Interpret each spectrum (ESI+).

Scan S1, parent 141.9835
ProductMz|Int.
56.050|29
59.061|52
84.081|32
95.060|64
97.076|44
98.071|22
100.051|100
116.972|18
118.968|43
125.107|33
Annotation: Formula: undetermined. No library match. It comes off at 453 s.

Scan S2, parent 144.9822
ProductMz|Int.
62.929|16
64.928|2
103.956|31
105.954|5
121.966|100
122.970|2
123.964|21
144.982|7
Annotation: Likely inorganic or metal-containing ion. (p = 0.80). It comes off at 455 s.

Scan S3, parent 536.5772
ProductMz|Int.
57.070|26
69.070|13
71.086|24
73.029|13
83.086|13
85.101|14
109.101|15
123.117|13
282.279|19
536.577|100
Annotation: Tentative composition C36H74NO+. This scan alone may not settle the call. (p = 0.78). It comes off at 458 s.
Chance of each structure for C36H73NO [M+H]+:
0.11 N-octadecyloctadecanamide, CCCCCCCCCCCCCCCCCCNC(=O)CCCCCCCCCCCCCCCCC
0.89 something else

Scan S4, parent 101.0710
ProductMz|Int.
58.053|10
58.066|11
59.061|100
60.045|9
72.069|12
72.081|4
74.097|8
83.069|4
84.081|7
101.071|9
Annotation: Neutral losses: C2H2O to 59.061, HNCO to 58.066. Ion C4H9N2O+, likely [M+H]+ of C4H8N2O; structure open. (p = 0.82). It comes off at 458 s.

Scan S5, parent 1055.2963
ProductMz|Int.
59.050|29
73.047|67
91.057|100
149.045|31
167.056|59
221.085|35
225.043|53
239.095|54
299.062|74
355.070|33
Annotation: Small ions: 149.045 C5H9O5+, 59.050 C3H7O+. Formula: undetermined. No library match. It comes off at 462 s.

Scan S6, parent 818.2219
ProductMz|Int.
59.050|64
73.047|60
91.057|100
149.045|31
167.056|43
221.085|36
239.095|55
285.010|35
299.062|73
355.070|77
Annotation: Small ions: 149.045 C5H9O5+, 59.050 C3H7O+. Formula: undetermined. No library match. It comes off at 464 s.

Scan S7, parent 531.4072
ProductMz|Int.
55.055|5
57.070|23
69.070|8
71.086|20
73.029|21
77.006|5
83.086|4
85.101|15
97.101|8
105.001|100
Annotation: [M+H]+ of C30H58O5S; probably CCCCCCCCCCCCOC(=O)CCSCCC(=O)OCCCCCCC(O)CCCCC or a near isomer. Class: Carboxylic acids and derivatives. (p = 0.86). It comes off at 465 s.
Chance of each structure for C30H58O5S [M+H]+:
0.30 Didodecyl 3,3'-sulphinylbispropionate, CCCCCCCCCCCCOC(=O)CC[S+]([O-])CCC(=O)OCCCCCCCCCCCC
0.05 CCCCCCCCCCCCOC(=O)CCSCCC(=O)OCCCCCCC(O)CCCCC
0.04 CCCCCCCCCCCCOC(=O)CCSCC(O)C(=O)OCCCCCCCCCCCC
0.03 CC(C)CCCCCCCCCOC(=O)CC[S+]([O-])CCC(=O)OCCCCCCCCCC(C)C (in silico)
0.03 CCCCCCCCCCCCOC(=O)CCSCCC(=O)OCCCCCCCCCCCCO (in silico)
0.55 something else

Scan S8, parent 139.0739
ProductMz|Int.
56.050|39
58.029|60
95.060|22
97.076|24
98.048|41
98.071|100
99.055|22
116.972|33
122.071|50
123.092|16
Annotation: Small ions: 122.071 C6H8N3+, 99.055 C4H7N2O+, 98.071 C4H8N3+, 97.076 C5H9N2+, 95.060 C5H7N2+. Formula: undetermined. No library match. It comes off at 466 s.

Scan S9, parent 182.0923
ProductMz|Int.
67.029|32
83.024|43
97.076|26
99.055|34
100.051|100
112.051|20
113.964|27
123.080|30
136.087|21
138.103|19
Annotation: Neutral losses: CO2 to 138.103, CH2O2 to 136.087. Tentative composition C8H12N3O2+. (p = 0.56). It comes off at 467 s.

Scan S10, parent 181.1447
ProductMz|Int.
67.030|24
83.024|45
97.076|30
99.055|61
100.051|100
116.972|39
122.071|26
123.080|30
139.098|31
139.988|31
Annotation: Neutral losses: C3H6 to 139.098, C3H9N to 122.071. Tentative composition C9H17N4+. This spectrum alone may not be enough to confirm it. (p = 0.83). It comes off at 469 s.

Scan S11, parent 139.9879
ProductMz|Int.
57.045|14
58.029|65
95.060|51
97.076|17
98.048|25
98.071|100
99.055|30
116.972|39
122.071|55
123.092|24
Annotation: Formula: undetermined. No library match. It comes off at 470 s.

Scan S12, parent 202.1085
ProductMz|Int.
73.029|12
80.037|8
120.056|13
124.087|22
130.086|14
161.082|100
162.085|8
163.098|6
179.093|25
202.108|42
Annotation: Tentative composition C10H12N5+. (p = 0.69). It comes off at 472 s.

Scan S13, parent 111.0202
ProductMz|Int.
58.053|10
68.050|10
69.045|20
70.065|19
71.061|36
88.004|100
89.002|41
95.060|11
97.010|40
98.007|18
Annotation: Formula: undetermined. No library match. It comes off at 474 s.

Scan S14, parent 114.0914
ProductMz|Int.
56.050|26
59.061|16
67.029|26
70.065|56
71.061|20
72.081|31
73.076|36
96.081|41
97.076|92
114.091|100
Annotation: Neutral losses: H2O to 96.081, C2H2O to 72.081. Ion C6H12NO+, likely [M+H]+ of C6H11NO; structure open. It comes off at 475 s.

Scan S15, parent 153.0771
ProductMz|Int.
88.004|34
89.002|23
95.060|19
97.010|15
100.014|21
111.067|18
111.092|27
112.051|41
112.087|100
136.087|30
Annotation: Neutral losses: C2H2O to 111.067. Tentative composition C6H9N4O+. It comes off at 476 s.

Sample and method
Mass spectrometer: Q Exactive
Method: no injection blank
Run type: blank
Keywords: Human milk, Breastmilk
